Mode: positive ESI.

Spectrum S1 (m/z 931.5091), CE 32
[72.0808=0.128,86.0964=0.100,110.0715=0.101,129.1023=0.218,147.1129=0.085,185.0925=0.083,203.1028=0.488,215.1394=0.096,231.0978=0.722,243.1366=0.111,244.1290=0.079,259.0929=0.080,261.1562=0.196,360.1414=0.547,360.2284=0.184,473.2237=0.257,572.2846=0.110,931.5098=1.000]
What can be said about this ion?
Low-mass fragments fit 147.1129 C6H15N2O2+, 129.1023 C6H13N2O+, 110.0715 C5H8N3+, 86.0964 C5H12N+, 72.0808 C4H10N+. Elutes at 353 s.

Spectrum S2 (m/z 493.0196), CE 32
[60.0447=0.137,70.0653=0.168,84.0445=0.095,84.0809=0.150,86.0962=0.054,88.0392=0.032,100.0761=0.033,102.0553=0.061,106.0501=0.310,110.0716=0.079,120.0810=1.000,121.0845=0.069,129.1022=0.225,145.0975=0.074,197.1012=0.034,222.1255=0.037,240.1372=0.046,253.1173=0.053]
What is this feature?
Low-mass fragments fit 145.0975 C6H13N2O2+, 129.1022 C6H13N2O+, 120.0810 C8H10N+, 110.0716 C5H8N3+, 106.0501 C3H8NO3+, 102.0553 C4H8NO2+, 86.0962 C5H12N+, 84.0809 C5H10N+, 84.0445 C4H6NO+, 70.0653 C4H8N+, 60.0447 C2H6NO+. Possible markers: 120.0810 (phenylalanine immonium), 70.0653 (proline immonium). The spectrum may be mixed. Elutes at 353 s.

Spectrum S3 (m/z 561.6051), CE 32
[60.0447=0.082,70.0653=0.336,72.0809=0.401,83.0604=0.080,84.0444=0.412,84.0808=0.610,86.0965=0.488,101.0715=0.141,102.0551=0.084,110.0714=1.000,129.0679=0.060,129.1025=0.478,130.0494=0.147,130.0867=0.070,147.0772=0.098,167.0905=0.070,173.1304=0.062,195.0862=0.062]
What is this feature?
Low-mass fragments fit 147.0772 C5H11N2O3+, 130.0867 C6H12NO2+, 130.0494 C5H8NO3+, 129.1025 C6H13N2O+, 110.0714 C5H8N3+, 102.0551 C4H8NO2+, 101.0715 C4H9N2O+, 86.0965 C5H12N+, 84.0808 C5H10N+, 84.0444 C4H6NO+, 83.0604 C4H7N2+, 72.0809 C4H10N+, 70.0653 C4H8N+, 60.0447 C2H6NO+. Possible markers: 110.0714 (histidine immonium), 86.0965 (leucine or isoleucine immonium), 84.0808 (lysine or pipecolate immonium). The spectrum may be mixed. Elutes at 353 s.

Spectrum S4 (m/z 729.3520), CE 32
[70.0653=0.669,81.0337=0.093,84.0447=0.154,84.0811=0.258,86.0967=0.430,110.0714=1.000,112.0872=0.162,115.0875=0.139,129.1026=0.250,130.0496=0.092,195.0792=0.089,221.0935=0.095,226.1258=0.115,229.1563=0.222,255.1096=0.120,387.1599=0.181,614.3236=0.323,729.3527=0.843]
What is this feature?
Low-mass fragments fit 130.0496 C5H8NO3+, 129.1026 C6H13N2O+, 112.0872 C5H10N3+, 110.0714 C5H8N3+, 86.0967 C5H12N+, 84.0811 C5H10N+, 84.0447 C4H6NO+, 81.0337 C5H5O+, 70.0653 C4H8N+. Possible markers: 110.0714 (histidine immonium), 86.0967 (leucine or isoleucine immonium), 84.0811 (lysine or pipecolate immonium). Elutes at 353 s.

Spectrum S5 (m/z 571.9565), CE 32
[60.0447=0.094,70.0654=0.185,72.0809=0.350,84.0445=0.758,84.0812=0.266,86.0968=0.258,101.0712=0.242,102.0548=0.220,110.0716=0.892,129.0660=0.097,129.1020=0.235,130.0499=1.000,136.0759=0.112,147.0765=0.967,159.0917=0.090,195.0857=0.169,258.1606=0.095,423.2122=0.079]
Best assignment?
Low-mass fragments fit 159.0917 C10H11N2+, 147.0765 C5H11N2O3+, 136.0759 C8H10NO+, 130.0499 C5H8NO3+, 129.1020 C6H13N2O+, 129.0660 C5H9N2O2+, 110.0716 C5H8N3+, 102.0548 C4H8NO2+, 101.0712 C4H9N2O+, 86.0968 C5H12N+, 84.0812 C5H10N+, 84.0445 C4H6NO+, 72.0809 C4H10N+, 70.0654 C4H8N+, 60.0447 C2H6NO+. Possible markers: 110.0716 (histidine immonium), 86.0968 (leucine or isoleucine immonium), 84.0812 (lysine or pipecolate immonium). Elutes at 353 s.

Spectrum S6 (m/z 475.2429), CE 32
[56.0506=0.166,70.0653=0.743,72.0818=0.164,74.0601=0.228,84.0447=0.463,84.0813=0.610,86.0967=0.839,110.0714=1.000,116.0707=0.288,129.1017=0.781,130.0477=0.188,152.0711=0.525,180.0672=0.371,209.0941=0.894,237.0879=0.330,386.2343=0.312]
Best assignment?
Low-mass fragments fit 152.0711 C8H10NO2+, 116.0707 C5H10NO2+, 110.0714 C5H8N3+, 86.0967 C5H12N+, 84.0813 C5H10N+, 84.0447 C4H6NO+, 74.0601 C3H8NO+, 70.0653 C4H8N+. Possible markers: 110.0714 (histidine immonium), 86.0967 (leucine or isoleucine immonium), 84.0813 (lysine or pipecolate immonium). Elutes at 354 s.

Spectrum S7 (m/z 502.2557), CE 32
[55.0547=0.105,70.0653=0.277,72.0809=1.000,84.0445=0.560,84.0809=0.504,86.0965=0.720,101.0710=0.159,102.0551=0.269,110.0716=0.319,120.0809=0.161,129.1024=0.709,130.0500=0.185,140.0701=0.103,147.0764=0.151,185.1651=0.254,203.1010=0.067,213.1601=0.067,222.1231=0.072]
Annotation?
Low-mass fragments fit 147.0764 C5H11N2O3+, 130.0500 C5H8NO3+, 129.1024 C6H13N2O+, 120.0809 C8H10N+, 110.0716 C5H8N3+, 102.0551 C4H8NO2+, 101.0710 C4H9N2O+, 86.0965 C5H12N+, 84.0809 C5H10N+, 84.0445 C4H6NO+, 72.0809 C4H10N+, 70.0653 C4H8N+, 55.0547 C4H7+. Possible markers: 120.0809 (phenylalanine immonium), 110.0716 (histidine immonium), 86.0965 (leucine or isoleucine immonium). Candidate ion formulas, none certain: C27H32N7O3+ (100% of fragment height). The spectrum may be mixed. Elutes at 354 s.

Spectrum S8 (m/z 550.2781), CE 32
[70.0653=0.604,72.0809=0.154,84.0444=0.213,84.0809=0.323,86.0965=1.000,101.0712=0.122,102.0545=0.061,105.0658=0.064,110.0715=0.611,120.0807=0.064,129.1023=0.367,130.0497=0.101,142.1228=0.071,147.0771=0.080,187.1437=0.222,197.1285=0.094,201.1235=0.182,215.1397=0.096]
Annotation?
Low-mass fragments fit 147.0771 C5H11N2O3+, 142.1228 C8H16NO+, 130.0497 C5H8NO3+, 129.1023 C6H13N2O+, 120.0807 C8H10N+, 110.0715 C5H8N3+, 105.0658 C3H9N2O2+, 102.0545 C4H8NO2+, 101.0712 C4H9N2O+, 86.0965 C5H12N+, 84.0809 C5H10N+, 84.0444 C4H6NO+, 72.0809 C4H10N+, 70.0653 C4H8N+. Possible markers: 110.0715 (histidine immonium), 86.0965 (leucine or isoleucine immonium), 84.0809 (lysine or pipecolate immonium). The spectrum may be mixed. Elutes at 355 s.

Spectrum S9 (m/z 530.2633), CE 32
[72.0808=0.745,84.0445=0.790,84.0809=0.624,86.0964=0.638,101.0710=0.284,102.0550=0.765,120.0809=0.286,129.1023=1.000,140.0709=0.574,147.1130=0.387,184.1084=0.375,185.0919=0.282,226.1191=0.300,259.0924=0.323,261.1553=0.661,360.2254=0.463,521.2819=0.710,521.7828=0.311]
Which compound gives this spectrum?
Low-mass fragments fit 147.1130 C6H15N2O2+, 140.0709 C7H10NO2+, 129.1023 C6H13N2O+, 120.0809 C8H10N+, 102.0550 C4H8NO2+, 101.0710 C4H9N2O+, 86.0964 C5H12N+, 84.0809 C5H10N+, 84.0445 C4H6NO+, 72.0808 C4H10N+. Possible markers: 120.0809 (phenylalanine immonium), 86.0964 (leucine or isoleucine immonium), 84.0809 (lysine or pipecolate immonium). The spectrum may be mixed. Elutes at 355 s.

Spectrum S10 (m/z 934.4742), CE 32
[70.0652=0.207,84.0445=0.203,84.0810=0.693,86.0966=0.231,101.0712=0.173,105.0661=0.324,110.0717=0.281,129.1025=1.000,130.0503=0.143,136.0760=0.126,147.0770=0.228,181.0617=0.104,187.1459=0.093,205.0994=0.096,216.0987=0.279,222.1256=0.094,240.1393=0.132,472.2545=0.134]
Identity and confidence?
Low-mass fragments fit 147.0770 C5H11N2O3+, 136.0760 C8H10NO+, 130.0503 C5H8NO3+, 129.1025 C6H13N2O+, 110.0717 C5H8N3+, 105.0661 C3H9N2O2+, 101.0712 C4H9N2O+, 86.0966 C5H12N+, 84.0810 C5H10N+, 84.0445 C4H6NO+, 70.0652 C4H8N+. Possible markers: 110.0717 (histidine immonium), 86.0966 (leucine or isoleucine immonium), 84.0810 (lysine or pipecolate immonium). Elutes at 356 s.

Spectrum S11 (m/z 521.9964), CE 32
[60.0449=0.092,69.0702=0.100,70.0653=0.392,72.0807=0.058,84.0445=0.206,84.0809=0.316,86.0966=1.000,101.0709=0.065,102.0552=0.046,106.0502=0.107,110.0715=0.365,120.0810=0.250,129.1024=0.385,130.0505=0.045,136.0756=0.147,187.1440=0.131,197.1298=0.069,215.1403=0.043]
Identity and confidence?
Low-mass fragments fit 136.0756 C8H10NO+, 129.1024 C6H13N2O+, 120.0810 C8H10N+, 110.0715 C5H8N3+, 106.0502 C3H8NO3+, 101.0709 C4H9N2O+, 86.0966 C5H12N+, 84.0809 C5H10N+, 84.0445 C4H6NO+, 72.0807 C4H10N+, 70.0653 C4H8N+, 69.0702 C5H9+, 60.0449 C2H6NO+. Possible markers: 120.0810 (phenylalanine immonium), 110.0715 (histidine immonium), 86.0966 (leucine or isoleucine immonium). The spectrum may be mixed. Elutes at 356 s.

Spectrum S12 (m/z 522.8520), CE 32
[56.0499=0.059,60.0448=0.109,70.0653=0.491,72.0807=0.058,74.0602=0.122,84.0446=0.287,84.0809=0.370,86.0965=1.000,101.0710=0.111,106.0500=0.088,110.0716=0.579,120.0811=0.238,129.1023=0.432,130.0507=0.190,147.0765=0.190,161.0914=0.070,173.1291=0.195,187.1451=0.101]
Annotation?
Low-mass fragments fit 173.1291 C8H17N2O2+, 147.0765 C5H11N2O3+, 129.1023 C6H13N2O+, 120.0811 C8H10N+, 110.0716 C5H8N3+, 106.0500 C3H8NO3+, 101.0710 C4H9N2O+, 86.0965 C5H12N+, 84.0809 C5H10N+, 84.0446 C4H6NO+, 74.0602 C3H8NO+, 72.0807 C4H10N+, 70.0653 C4H8N+, 60.0448 C2H6NO+, 56.0499 C3H6N+. Possible markers: 120.0811 (phenylalanine immonium), 110.0716 (histidine immonium), 86.0965 (leucine or isoleucine immonium). The spectrum may be mixed. Elutes at 356 s.

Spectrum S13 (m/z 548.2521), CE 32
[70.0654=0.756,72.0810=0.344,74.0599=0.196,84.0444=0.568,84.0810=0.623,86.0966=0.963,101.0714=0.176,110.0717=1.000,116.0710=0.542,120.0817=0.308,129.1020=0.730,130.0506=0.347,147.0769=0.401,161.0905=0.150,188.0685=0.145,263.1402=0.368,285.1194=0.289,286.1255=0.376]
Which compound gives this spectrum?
Low-mass fragments fit 147.0769 C5H11N2O3+, 129.1020 C6H13N2O+, 116.0710 C5H10NO2+, 110.0717 C5H8N3+, 101.0714 C4H9N2O+, 86.0966 C5H12N+, 84.0810 C5H10N+, 84.0444 C4H6NO+, 74.0599 C3H8NO+, 72.0810 C4H10N+, 70.0654 C4H8N+. Possible markers: 110.0717 (histidine immonium), 86.0966 (leucine or isoleucine immonium), 84.0810 (lysine or pipecolate immonium). The spectrum may be mixed. Elutes at 356 s.

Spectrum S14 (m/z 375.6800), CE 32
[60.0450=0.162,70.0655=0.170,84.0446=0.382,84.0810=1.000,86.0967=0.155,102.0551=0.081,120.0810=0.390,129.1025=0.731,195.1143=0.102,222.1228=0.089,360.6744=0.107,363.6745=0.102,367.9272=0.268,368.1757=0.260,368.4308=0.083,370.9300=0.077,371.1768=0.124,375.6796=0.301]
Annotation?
Low-mass fragments fit 129.1025 C6H13N2O+, 120.0810 C8H10N+, 102.0551 C4H8NO2+, 86.0967 C5H12N+, 84.0810 C5H10N+, 84.0446 C4H6NO+, 70.0655 C4H8N+, 60.0450 C2H6NO+. Possible markers: 120.0810 (phenylalanine immonium), 86.0967 (leucine or isoleucine immonium), 84.0810 (lysine or pipecolate immonium). The spectrum may be mixed. Elutes at 357 s.

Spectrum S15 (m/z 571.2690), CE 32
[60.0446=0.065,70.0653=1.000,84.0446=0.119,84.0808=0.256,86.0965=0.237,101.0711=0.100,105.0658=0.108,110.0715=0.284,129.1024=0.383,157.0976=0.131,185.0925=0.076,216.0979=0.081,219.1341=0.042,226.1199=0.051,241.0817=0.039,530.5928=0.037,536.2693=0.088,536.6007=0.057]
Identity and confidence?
Low-mass fragments fit 157.0976 C7H13N2O2+, 129.1024 C6H13N2O+, 110.0715 C5H8N3+, 105.0658 C3H9N2O2+, 101.0711 C4H9N2O+, 86.0965 C5H12N+, 84.0808 C5H10N+, 84.0446 C4H6NO+, 70.0653 C4H8N+, 60.0446 C2H6NO+. Possible markers: 110.0715 (histidine immonium), 86.0965 (leucine or isoleucine immonium), 84.0808 (lysine or pipecolate immonium). The spectrum may be mixed. Elutes at 357 s.

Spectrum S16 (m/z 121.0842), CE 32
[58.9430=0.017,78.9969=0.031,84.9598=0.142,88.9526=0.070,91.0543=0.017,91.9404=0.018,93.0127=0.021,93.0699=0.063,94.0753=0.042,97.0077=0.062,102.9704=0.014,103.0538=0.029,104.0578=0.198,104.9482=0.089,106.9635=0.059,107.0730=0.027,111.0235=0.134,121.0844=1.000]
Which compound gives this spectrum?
Ion formula C8H10N+; adduct and structure open. What was isolated is the M+1 isotope of that ion. Elutes at 358 s.

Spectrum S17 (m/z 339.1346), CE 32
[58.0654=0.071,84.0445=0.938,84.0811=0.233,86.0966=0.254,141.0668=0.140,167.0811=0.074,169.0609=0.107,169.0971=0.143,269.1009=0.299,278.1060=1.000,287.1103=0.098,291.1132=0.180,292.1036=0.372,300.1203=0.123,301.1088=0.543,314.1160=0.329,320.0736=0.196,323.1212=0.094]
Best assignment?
Low-mass fragments fit 169.0971 C8H13N2O2+, 169.0609 C7H9N2O3+, 86.0966 C5H12N+, 84.0811 C5H10N+, 84.0445 C4H6NO+, 58.0654 C3H8N+. Possible markers: 86.0966 (leucine or isoleucine immonium), 84.0811 (lysine or pipecolate immonium), 84.0445 (glutamate or glutamine fragment). Elutes at 358 s.

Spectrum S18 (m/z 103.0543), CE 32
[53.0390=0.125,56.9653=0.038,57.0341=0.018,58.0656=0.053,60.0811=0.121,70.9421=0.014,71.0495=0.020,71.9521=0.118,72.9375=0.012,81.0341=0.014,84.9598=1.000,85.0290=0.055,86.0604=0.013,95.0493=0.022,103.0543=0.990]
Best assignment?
Ion formula C8H7+; adduct and structure open. Another ion of the same compound would help confirm this. Much of the strong signal is not assigned to this ion. Elutes at 358 s.

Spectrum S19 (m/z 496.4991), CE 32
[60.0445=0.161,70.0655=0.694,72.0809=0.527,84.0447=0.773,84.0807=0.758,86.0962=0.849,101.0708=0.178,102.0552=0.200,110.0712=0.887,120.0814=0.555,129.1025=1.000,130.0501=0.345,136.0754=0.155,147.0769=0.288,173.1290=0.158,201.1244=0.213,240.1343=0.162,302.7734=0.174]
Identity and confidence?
Low-mass fragments fit 173.1290 C8H17N2O2+, 147.0769 C5H11N2O3+, 130.0501 C5H8NO3+, 129.1025 C6H13N2O+, 120.0814 C8H10N+, 110.0712 C5H8N3+, 102.0552 C4H8NO2+, 101.0708 C4H9N2O+, 86.0962 C5H12N+, 84.0807 C5H10N+, 84.0447 C4H6NO+, 72.0809 C4H10N+, 70.0655 C4H8N+, 60.0445 C2H6NO+. Possible markers: 120.0814 (phenylalanine immonium), 110.0712 (histidine immonium), 86.0962 (leucine or isoleucine immonium). The spectrum may be mixed. Elutes at 358 s.

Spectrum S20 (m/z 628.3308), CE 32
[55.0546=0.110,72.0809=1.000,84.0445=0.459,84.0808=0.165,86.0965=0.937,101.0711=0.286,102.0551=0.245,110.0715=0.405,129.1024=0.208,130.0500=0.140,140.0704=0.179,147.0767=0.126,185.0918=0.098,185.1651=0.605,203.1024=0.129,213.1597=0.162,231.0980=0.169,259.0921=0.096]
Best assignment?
Low-mass fragments fit 147.0767 C5H11N2O3+, 140.0704 C7H10NO2+, 130.0500 C5H8NO3+, 129.1024 C6H13N2O+, 110.0715 C5H8N3+, 102.0551 C4H8NO2+, 101.0711 C4H9N2O+, 86.0965 C5H12N+, 84.0808 C5H10N+, 84.0445 C4H6NO+, 72.0809 C4H10N+, 55.0546 C4H7+. Possible markers: 110.0715 (histidine immonium), 86.0965 (leucine or isoleucine immonium), 84.0808 (lysine or pipecolate immonium). The spectrum may be mixed. Elutes at 358 s.

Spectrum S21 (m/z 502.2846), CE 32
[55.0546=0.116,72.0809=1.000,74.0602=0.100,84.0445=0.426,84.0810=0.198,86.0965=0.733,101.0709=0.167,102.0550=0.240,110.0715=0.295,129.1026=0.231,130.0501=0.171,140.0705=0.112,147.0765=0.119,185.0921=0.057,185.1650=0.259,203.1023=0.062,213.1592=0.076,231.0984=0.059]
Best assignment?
Low-mass fragments fit 147.0765 C5H11N2O3+, 140.0705 C7H10NO2+, 130.0501 C5H8NO3+, 129.1026 C6H13N2O+, 110.0715 C5H8N3+, 102.0550 C4H8NO2+, 101.0709 C4H9N2O+, 86.0965 C5H12N+, 84.0810 C5H10N+, 84.0445 C4H6NO+, 74.0602 C3H8NO+, 72.0809 C4H10N+, 55.0546 C4H7+. Possible markers: 110.0715 (histidine immonium), 86.0965 (leucine or isoleucine immonium), 84.0810 (lysine or pipecolate immonium). The spectrum may be mixed. Elutes at 359 s.

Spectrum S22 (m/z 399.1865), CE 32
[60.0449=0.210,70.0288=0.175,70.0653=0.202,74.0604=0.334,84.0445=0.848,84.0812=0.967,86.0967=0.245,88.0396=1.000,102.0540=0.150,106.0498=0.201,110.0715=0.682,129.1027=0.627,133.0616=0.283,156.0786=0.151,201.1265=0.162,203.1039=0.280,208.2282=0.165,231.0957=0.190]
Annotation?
Low-mass fragments fit 129.1027 C6H13N2O+, 110.0715 C5H8N3+, 106.0498 C3H8NO3+, 88.0396 C3H6NO2+, 86.0967 C5H12N+, 84.0812 C5H10N+, 84.0445 C4H6NO+, 74.0604 C3H8NO+, 70.0653 C4H8N+, 70.0288 C3H4NO+, 60.0449 C2H6NO+. Possible markers: 110.0715 (histidine immonium), 86.0967 (leucine or isoleucine immonium), 84.0812 (lysine or pipecolate immonium). The spectrum may be mixed. Elutes at 362 s.

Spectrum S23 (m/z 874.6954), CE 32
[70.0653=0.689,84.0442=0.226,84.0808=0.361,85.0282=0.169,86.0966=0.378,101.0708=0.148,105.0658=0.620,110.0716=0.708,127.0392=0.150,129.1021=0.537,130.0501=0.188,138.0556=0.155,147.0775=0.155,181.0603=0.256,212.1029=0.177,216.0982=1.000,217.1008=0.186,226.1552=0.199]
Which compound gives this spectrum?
Low-mass fragments fit 138.0556 C7H8NO2+, 130.0501 C5H8NO3+, 129.1021 C6H13N2O+, 127.0392 C6H7O3+, 110.0716 C5H8N3+, 105.0658 C3H9N2O2+, 101.0708 C4H9N2O+, 86.0966 C5H12N+, 85.0282 C4H5O2+, 84.0808 C5H10N+, 84.0442 C4H6NO+, 70.0653 C4H8N+. Possible markers: 110.0716 (histidine immonium), 86.0966 (leucine or isoleucine immonium), 84.0808 (lysine or pipecolate immonium). The spectrum may be mixed. Elutes at 362 s.

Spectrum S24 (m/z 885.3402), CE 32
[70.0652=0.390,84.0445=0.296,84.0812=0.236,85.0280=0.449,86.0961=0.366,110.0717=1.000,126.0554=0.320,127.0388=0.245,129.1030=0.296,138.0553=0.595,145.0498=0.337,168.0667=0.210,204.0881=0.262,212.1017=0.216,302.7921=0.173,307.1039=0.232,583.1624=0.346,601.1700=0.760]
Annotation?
Low-mass fragments fit 145.0498 C6H9O4+, 138.0553 C7H8NO2+, 129.1030 C6H13N2O+, 127.0388 C6H7O3+, 126.0554 C6H8NO2+, 110.0717 C5H8N3+, 86.0961 C5H12N+, 85.0280 C4H5O2+, 84.0812 C5H10N+, 84.0445 C4H6NO+, 70.0652 C4H8N+. Possible markers: 110.0717 (histidine immonium), 86.0961 (leucine or isoleucine immonium), 84.0812 (lysine or pipecolate immonium). Elutes at 362 s.

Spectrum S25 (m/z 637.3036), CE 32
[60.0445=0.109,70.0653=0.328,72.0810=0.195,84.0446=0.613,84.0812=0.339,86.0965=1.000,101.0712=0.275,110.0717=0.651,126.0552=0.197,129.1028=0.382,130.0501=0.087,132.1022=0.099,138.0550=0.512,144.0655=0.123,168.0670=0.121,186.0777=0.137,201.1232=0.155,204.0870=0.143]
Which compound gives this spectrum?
Low-mass fragments fit 144.0655 C6H10NO3+, 138.0550 C7H8NO2+, 132.1022 C6H14NO2+, 130.0501 C5H8NO3+, 129.1028 C6H13N2O+, 126.0552 C6H8NO2+, 110.0717 C5H8N3+, 101.0712 C4H9N2O+, 86.0965 C5H12N+, 84.0812 C5H10N+, 84.0446 C4H6NO+, 72.0810 C4H10N+, 70.0653 C4H8N+, 60.0445 C2H6NO+. Possible markers: 110.0717 (histidine immonium), 86.0965 (leucine or isoleucine immonium), 84.0812 (lysine or pipecolate immonium). The spectrum may be mixed. Elutes at 362 s.

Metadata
Sample origin: Homo sapiens
Instrument: Thermo Q Exactive HF-X Orbitrap
Study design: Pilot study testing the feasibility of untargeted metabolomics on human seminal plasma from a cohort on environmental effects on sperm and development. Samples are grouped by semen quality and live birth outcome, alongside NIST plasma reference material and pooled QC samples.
Clinical group: low semen quality
Birth outcome: Live birth
Material: seminal plasma
Sample: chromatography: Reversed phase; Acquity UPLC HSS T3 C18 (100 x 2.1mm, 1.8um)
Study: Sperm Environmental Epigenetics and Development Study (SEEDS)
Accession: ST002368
